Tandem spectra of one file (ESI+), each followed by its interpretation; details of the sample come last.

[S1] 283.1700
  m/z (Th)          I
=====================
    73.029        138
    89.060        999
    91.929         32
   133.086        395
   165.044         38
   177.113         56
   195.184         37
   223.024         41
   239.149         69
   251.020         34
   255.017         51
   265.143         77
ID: By mass alone: 133.086 C6H13O3+, 89.060 C4H9O2+, 73.029 C3H5O2+. Often a marker: 133.086 (polyethylene glycol unit), 89.060 (polyethylene glycol unit); isomers are possible. Retention 2.0 min.

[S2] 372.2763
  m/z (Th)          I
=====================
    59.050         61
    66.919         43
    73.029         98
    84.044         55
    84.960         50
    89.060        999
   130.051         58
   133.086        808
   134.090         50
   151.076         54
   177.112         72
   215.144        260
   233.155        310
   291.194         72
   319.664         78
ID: By mass alone: 133.086 C6H13O3+, 89.060 C4H9O2+, 84.044 C4H6NO+, 73.029 C3H5O2+, 59.050 C3H7O+. Often a marker: 133.086 (polyethylene glycol unit), 89.060 (polyethylene glycol unit); isomers are possible. Retention 2.0 min.

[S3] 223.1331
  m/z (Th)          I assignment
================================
    57.070         79 C4H9+ (loss of C9H10O3)
    73.029        279 C3H5O2+ (loss of C10H14O)
    89.060        125
   107.085         46 C8H11+ (loss of C5H8O3)
   113.964        312
   121.101         73 C9H13+ (loss of C4H6O3)
   125.060        265 C7H9O2+ (loss of C6H10O)
   131.974        122
   137.060         90 C8H9O2+ (loss of C5H10O)
   141.959        220
   155.975        281
   156.983         49
   159.969        358
   163.112        999 C11H15O+ (loss of C2H4O2)
   164.115         39
   167.070        579 C9H11O3+ (loss of C4H8)
   174.994         41
   177.957        169
   199.997         87
   200.971        190
   205.122         73 C13H17O2+ (loss of H2O)
   223.134         39 C13H19O3+ (precursor)
ID: Ion C13H19O3+, likely [M+H]+ of C13H18O3; structure open. (p = 0.76). Retention 2.0 min.

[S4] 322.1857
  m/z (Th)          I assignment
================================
    70.946         38
    81.070         52    C6H9+
    87.044        999  C4H7O2+
    89.942         39
    99.879         51
   102.091        237
   105.055        197  C4H9O3+
   123.117        103 C9H15+ (loss of C5H13NO7)
   143.095         70
   164.071        105 C9H10NO2+ (loss of C5H18O5)
   165.073         58
   182.081         85
   193.138        448
   202.109         58
   203.054         62
   260.112         89 C11H18NO6+ (loss of C3H10O)
ID: Ion formula C14H28NO7+; adduct and structure open. This scan alone may not settle the call. (p = 0.92). Retention 2.0 min.

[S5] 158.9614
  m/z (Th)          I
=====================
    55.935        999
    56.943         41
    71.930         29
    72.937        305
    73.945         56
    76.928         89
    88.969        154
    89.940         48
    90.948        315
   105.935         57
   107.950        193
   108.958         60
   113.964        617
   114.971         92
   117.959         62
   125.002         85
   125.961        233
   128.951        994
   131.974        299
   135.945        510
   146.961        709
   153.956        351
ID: Reads as inorganic or metal-containing ion. (p = 0.80). Retention 2.1 min.

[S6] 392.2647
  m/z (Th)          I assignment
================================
    57.070        118    C4H9+
    58.066         20
    71.086        137   C5H11+
   100.112         30
   149.024        999  C8H5O3+
   150.027        122
   167.034         37
   236.149        104 C10H22NO5+ (loss of C9H16O2)
   392.265        534 C19H38NO7+ (precursor)
ID: Best ion formula, uncertain: C19H38NO7+. This spectrum alone may not be enough to confirm it. (p = 0.55). Retention 2.1 min.

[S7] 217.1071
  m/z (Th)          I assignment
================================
    55.055         72 C4H7+ (loss of C6H10O5)
    83.049        129 C5H7O+ (loss of C5H10O4)
    85.065         23
    89.060        173 C4H9O2+ (loss of C6H8O3)
   101.060        157 C5H9O2+ (loss of C5H8O3)
   111.044        683 C6H7O2+ (loss of C4H10O3)
   127.075         47 C7H11O2+ (loss of C3H6O3)
   129.055        243 C6H9O3+ (loss of C4H8O2)
   155.070        999 C8H11O3+ (loss of C2H6O2)
   156.074         49
   173.081        912 C8H13O4+ (loss of C2H4O)
   174.084         38
   199.097         97 C10H15O4+ (loss of H2O)
   217.107        814 C10H17O5+ (precursor)
ID: Tentatively Lactone G (AA-DEG), O=C1CCCCC(=O)OCCOCCO1 (C10H16O5, [M+H]+). (p = 0.63). Retention 2.1 min.
Ranked candidates for C10H16O5 [M+H]+: Lactone G (AA-DEG), O=C1CCCCC(=O)OCCOCCO1: 0.63; other: 0.37

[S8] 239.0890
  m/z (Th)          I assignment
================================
    57.034         76 C3H5O+ (loss of C7H11NaO4)
    67.055        120 C5H7+ (loss of C5H9NaO5)
    79.054         52 C6H7+ (loss of C4H9NaO5)
    81.034        218 C5H5O+ (loss of C5H11NaO4)
    81.070         50 C6H9+ (loss of C4H7NaO5)
    83.049         60 C5H7O+ (loss of C5H9NaO4)
    89.060        394 C4H9O2+ (loss of C6H7NaO3)
    91.054        464 C7H7+ (loss of C3H9NaO5)
    93.070        112 C7H9+ (loss of C3H7NaO5)
    95.086         55 C7H11+ (loss of C3H5NaO5)
   105.070        108 C8H9+ (loss of C2H7NaO5)
   117.070         54 C9H9+ (loss of CH7NaO5)
   119.086        498 C9H11+ (loss of CH5NaO5)
   121.065         55 C8H9O+ (loss of C2H7NaO4)
   129.070         67 C10H9+ (loss of H7NaO5)
   133.086        141 C6H13O3+ (loss of C4H3NaO2)
   135.081         81 C9H11O+ (loss of CH5NaO4)
   137.096        139 C9H13O+ (loss of CH3NaO4)
   147.080        178 C10H11O+ (loss of H5NaO4)
   165.091        162 C10H13O2+ (loss of H3NaO3)
   195.123         65
   239.089        999 C10H16NaO5+ (precursor)
ID: Best ion formula, uncertain: C10H16NaO5+. Another ion of the same compound would help confirm this. (p = 0.82). Retention 2.1 min.

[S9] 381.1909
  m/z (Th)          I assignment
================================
    95.086        123   C7H11+
   109.101        109   C8H13+
   113.096        277  C7H13O+
   131.086        448
   135.080         91  C9H11O+
   139.039        142  C7H7O3+
   141.091        342 C8H13O2+
   159.080        999 C11H11O+
   181.101        575  C14H13+
   183.117        121 C14H15+ (loss of C6H14O7)
   189.127         98 C13H17O+ (loss of C7H12O6)
   193.103        197
   199.111         87 C14H15O+ (loss of C6H14O6)
   235.148        123 C18H19+ (loss of C2H10O7)
   253.158        385 C18H21O+ (loss of C2H8O6)
   271.169        142 C18H23O2+ (loss of C2H6O5)
   281.153        138 C19H21O2+ (loss of CH8O5)
   299.164        371 C19H23O3+ (loss of CH6O4)
   327.159        370 C20H23O4+ (loss of 3 H2O)
   345.169        357 C20H25O5+ (loss of 2 H2O)
   363.181        235 C20H27O6+ (loss of H2O)
   381.192        534 C20H29O7+ (precursor)
ID: Ion C20H29O7+, likely [M+H]+ of C20H28O7; structure open. (p = 0.84). Retention 2.1 min.

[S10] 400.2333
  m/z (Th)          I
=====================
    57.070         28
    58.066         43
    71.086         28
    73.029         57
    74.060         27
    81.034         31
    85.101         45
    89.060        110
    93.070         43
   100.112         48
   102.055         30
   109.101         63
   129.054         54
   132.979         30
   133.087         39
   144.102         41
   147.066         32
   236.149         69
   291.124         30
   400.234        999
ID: Ranked ion formulas (unconfirmed): C20H34NO7+ (score 0.56, explains 91%). Assuming C20H34NO7+: fragment formulas: 236.149 C10H22NO5+, 147.066 C6H11O4+, 133.087 C6H13O3+, 129.054 C6H9O3+, 109.101 C8H13+, 93.070 C7H9+, 89.060 C4H9O2+, 85.101 C6H13+, 81.034 C5H5O+, 73.029 C3H5O2+, 71.086 C5H11+, 57.070 C4H9+. Retention 2.1 min.

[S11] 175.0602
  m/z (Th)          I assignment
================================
    55.055        174 C4H7+ (loss of C3H4O5)
    57.034        203 C3H5O+ (loss of C4H6O4)
    59.050         67 C3H7O+ (loss of C4H4O4)
    61.029        194 C2H5O2+ (loss of C5H6O3)
    69.034        919 C4H5O+ (loss of C3H6O4)
    71.049        169 C4H7O+ (loss of C3H4O4)
    73.029         66 C3H5O2+ (loss of C4H6O3)
    74.931         92
    81.034        189 C5H5O+ (loss of C2H6O4)
    83.049        792 C5H7O+ (loss of C2H4O4)
    85.028        320 C4H5O2+ (loss of C3H6O3)
    87.044        594 C4H7O2+ (loss of C3H4O3)
    92.900        225
    92.950        157
    99.044        225 C5H7O2+ (loss of C2H4O3)
   103.039        167 C4H7O3+ (loss of C3H4O2)
   111.044        339 C6H7O2+ (loss of CH2O2 + H2O)
   129.055        242 C6H9O3+ (loss of CH2O2)
   133.927        312
   147.065        491 C6H11O4+ (loss of CO)
   151.937        999
   175.060        171 C7H11O5+ (precursor)
ID: Ion C7H11O5+, likely [M+H]+ of C7H10O5; structure open. (p = 0.73). Retention 2.1 min.
Ranked candidates: O=COC1COC2C(O)COC12 as [M+H]+: 0.41; [2-(3,4-dihydroxyoxolan-2-yl)-2-hydroxyethyl] formate, O=COCC(O)C1OCC(O)C1O as [M+H-H2O]+: 0.06; 3,5,10,11-tetraoxatricyclo[6.2.1.02,6]undecan-7-ol, OC1C2COC(O2)C2OCOC12 as [M+H]+: 0.06; other: 0.47

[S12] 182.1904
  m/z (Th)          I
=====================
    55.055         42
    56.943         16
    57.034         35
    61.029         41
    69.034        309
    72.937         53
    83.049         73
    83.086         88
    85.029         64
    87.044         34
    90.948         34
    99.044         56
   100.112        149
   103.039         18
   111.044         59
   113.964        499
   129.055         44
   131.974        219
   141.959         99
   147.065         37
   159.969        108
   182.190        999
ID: Best ion formula, uncertain: C12H24N+. Retention 2.1 min.

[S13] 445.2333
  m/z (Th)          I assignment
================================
    83.049        120   C5H7O+
    93.070         80    C7H9+
   172.112        201 C12H14N+
   228.066         77 C13H10NO3+
   243.149         69 C15H19N2O+
   244.157         87
   245.092        290 C13H13N2O3+
   268.134         70 C17H18NO2+ (loss of C7H15NO4)
   285.123         69 C16H17N2O3+ (loss of C8H16O3)
   287.139        156 C16H19N2O3+ (loss of C8H14O3)
   288.146        553 C16H20N2O3+•
   308.128         75
   311.187        136 C20H25NO2+•
   312.121         69
   325.154        166 C19H21N2O3+ (loss of C5H12O3)
   343.165        106 C19H23N2O4+ (loss of C5H10O2)
   354.134         82
   371.160        415 C20H23N2O5+ (loss of C4H10O)
   389.170        234 C20H25N2O6+ (loss of C4H8)
   427.223        999 C24H31N2O5+ (loss of H2O)
   428.227        143
   445.237        146 C24H33N2O6+ (precursor)
ID: Ion C24H33N2O6+, likely [M+H]+ of C24H32N2O6; structure open. (p = 0.82). Retention 2.2 min.

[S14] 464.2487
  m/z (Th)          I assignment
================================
    74.006         21
    79.054         23
    81.034         40
    84.045         39
    86.018         22
    91.054         41    C7H7+
   105.070         21
   109.101         47   C8H13+
   117.070         25
   119.086        339   C9H11+
   121.101         28
   130.050         90
   137.096        105  C9H13O+
   147.081        343 C10H11O+
   165.091        315 C10H13O2+
   239.128        999 C13H19O4+
   240.131         44
   257.138         30
ID: Best ion formula, uncertain: C21H38NO10+. (p = 0.61). Retention 2.2 min.
Ranked candidates for C21H34O10 [M+NH4]+: 7,7-Dihydroebuloside, CC(C)CC(=O)OC1OC=C(COC2OC(CO)C(O)C(O)C2O)C2CC(O)C(C)C12: 0.13; CC(C)CC(=O)OC1OC=C(COC2OC(CO)C(O)C(O)C2O)C2CCC(CO)C12: 0.07; other: 0.80

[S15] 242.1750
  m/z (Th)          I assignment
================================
    56.965         69
    69.070         59 C5H9+ (loss of C8H15NO3)
    91.054         63 C7H7+ (loss of C6H17NO3)
    95.086        130 C7H11+ (loss of C6H13NO3)
   102.091        331
   123.081         78 C8H11O+ (loss of C5H13NO2)
   123.117        142 C9H15+ (loss of C4H9NO3)
   133.101        104 C10H13+ (loss of C3H11NO3)
   161.096         97 C11H13O+ (loss of C2H11NO2)
   163.112         71 C11H15O+ (loss of C2H9NO2)
   179.002         92
   179.107        269 C11H15O2+ (loss of C2H9NO)
   182.154         86 C11H20NO+ (loss of C2H4O2)
   196.169        398 C12H22NO+ (loss of CH2O2)
   197.012        999
   197.117        938 C11H17O3+ (loss of C2H7N)
   215.023        327
   242.176        128 C13H24NO3+ (precursor)
ID: Best ion formula, uncertain: C13H24NO3+. (p = 0.81). Retention 2.2 min.

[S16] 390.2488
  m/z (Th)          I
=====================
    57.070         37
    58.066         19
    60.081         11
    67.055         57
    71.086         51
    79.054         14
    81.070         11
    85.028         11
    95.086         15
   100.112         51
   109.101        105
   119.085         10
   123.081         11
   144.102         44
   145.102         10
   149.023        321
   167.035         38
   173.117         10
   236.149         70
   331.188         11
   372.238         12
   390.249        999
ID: By mass alone: 144.102 C7H14NO2+, 109.101 C8H13+, 100.112 C6H14N+, 71.086 C5H11+, 67.055 C5H7+, 58.066 C3H8N+, 57.070 C4H9+. Retention 2.2 min.

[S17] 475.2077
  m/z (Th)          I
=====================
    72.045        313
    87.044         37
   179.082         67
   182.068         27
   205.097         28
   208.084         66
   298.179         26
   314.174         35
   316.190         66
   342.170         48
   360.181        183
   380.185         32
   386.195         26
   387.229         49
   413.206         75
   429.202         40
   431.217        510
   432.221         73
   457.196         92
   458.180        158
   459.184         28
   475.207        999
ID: Ranked ion formulas (unconfirmed): C24H31N2O8+ (score 0.79, explains 92%). Assuming C24H31N2O8+: peaks explained: 458.180 C24H28NO8+, 457.196 C24H29N2O7+, 431.217 C23H31N2O6+, 429.202 C23H29N2O6+, 413.206 C23H29N2O5+, 387.229 C22H31N2O4+, 386.195 C22H28NO5+, 380.185 C23H26NO4+, 360.181 C20H26NO5+, 342.170 C20H24NO4+, 316.190 C19H26NO3+, 314.174 C19H24NO3+, 298.179 C19H24NO2+, 205.097 C11H13N2O2+, 179.082 C9H11N2O2+, 87.044 C4H7O2+, 72.045 C3H6NO+. Neutral losses: CO2 to 431.217. Retention 2.2 min.

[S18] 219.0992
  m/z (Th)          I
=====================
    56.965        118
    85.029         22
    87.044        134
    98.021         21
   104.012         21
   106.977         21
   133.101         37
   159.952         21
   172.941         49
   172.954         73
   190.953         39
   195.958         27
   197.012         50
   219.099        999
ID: Ion formula C11H16NaO3+; adduct and structure open. Another ion of the same compound would help confirm this. Retention 2.2 min.

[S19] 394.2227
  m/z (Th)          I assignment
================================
    89.060        104
    95.049         74   C6H7O+
   133.086         95
   143.086        109  C11H11+
   145.065        313  C10H9O+
   171.080        475 C12H11O+
   183.115         69
   189.091        338 C12H13O2+
   225.128        222
   241.124         66
   243.086        101 C11H15O6+ (loss of C10H17N)
   243.138         70 C16H19O2+ (loss of C5H13NO4)
   267.137         85 C18H19O2+ (loss of C3H13NO4)
   271.132         64
   285.148        108 C18H21O3+ (loss of C3H11NO3)
   303.158         94
   313.145        206 C19H21O4+ (loss of C2H11NO2)
   331.154        999 C19H23O5+ (loss of C2H9NO)
   349.165        469 C19H25O6+ (loss of C2H7N)
   350.167         91
   378.154         79
   394.223         91 C21H32NO6+ (precursor)
ID: Ion C21H32NO6+, likely [M+NH4]+ of C21H28O6; structure open. (p = 0.86). Retention 2.2 min.

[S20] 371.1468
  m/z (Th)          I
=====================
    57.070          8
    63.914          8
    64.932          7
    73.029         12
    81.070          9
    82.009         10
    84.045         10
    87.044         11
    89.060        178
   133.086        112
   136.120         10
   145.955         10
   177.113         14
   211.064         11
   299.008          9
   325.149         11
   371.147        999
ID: By mass alone: 133.086 C6H13O3+, 89.060 C4H9O2+, 87.044 C4H7O2+, 84.045 C4H6NO+, 81.070 C6H9+, 73.029 C3H5O2+. Often a marker: 133.086 (polyethylene glycol unit), 89.060 (polyethylene glycol unit); isomers are possible. Retention 2.2 min.

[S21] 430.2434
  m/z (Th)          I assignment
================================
    81.070        111    C6H9+
    84.081         68 C5H10N+ tetrahydropyridinium (piperidine type)
    95.085         21
    99.044         56  C5H7O2+
   102.091         79 C5H12NO+
   115.039        101 C5H7O3+ (*C(=O)CCC(=O)OC)
   123.117        294   C9H15+
   159.065        257 C7H11O4+ (*CCOC(=O)CCC(=O)OC)
   172.112         32
   176.092         45 C7H14NO4+
   184.112         55 C13H14N+
   216.123        999 C10H18NO4+
   217.127         56
   228.102         41 C14H14NO2+
   242.139         39
   243.149         44
   270.112         48
   287.139        311
   288.143        106
   411.228         22
   430.243        323 C21H36NO8+ (precursor)
ID: Likely COC(=O)CCC(=O)OCCN1C(C)(C)CC(OC(=O)CCC(=O)OC)CC1(C)C (C21H35NO8, [M+H]+). (p = 0.75). Retention 2.2 min.
Ranked candidates for C21H35NO8 [M+H]+: COC(=O)CCC(=O)OCCN1C(C)(C)CC(OC(=O)CCC(=O)OC)CC1(C)C: 0.75; other: 0.25

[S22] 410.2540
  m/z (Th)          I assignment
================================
   143.086        147  C11H11+
   145.065        780  C10H9O+
   161.096         70 C11H13O+
   171.080        513 C12H11O+
   185.133         72  C14H17+
   189.091        642 C12H13O2+
   197.096         87 C14H13O+
   213.127        109 C15H17O+ (loss of C7H19NO5)
   215.107        220 C14H15O2+ (loss of C8H21NO4)
   255.175         73
   265.159         89 C19H21O+ (loss of C3H15NO5)
   283.169        259 C19H23O2+ (loss of C3H13NO4)
   293.154         65 C20H21O2+ (loss of C2H15NO4)
   301.179        625 C19H25O3+ (loss of C3H11NO3)
   311.164        297 C20H23O3+ (loss of C2H13NO3)
   319.190        205 C19H27O4+ (loss of C3H9NO2)
   329.174        604 C20H25O4+ (loss of C2H11NO2)
   330.177         66
   347.186        788 C20H27O5+ (loss of C2H9NO)
   348.188        119
   365.196        999 C20H29O6+ (loss of C2H7N)
   366.199        126
ID: Best ion formula, uncertain: C22H36NO6+. This scan alone may not settle the call. (p = 0.64). Retention 2.2 min.

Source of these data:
Source given for the study: environmental samples
MS platform: Q Exactive
Preparation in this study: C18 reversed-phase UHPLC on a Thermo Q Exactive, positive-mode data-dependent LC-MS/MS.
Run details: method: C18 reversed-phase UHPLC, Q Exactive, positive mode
Title: EMP 500 Metabolomics
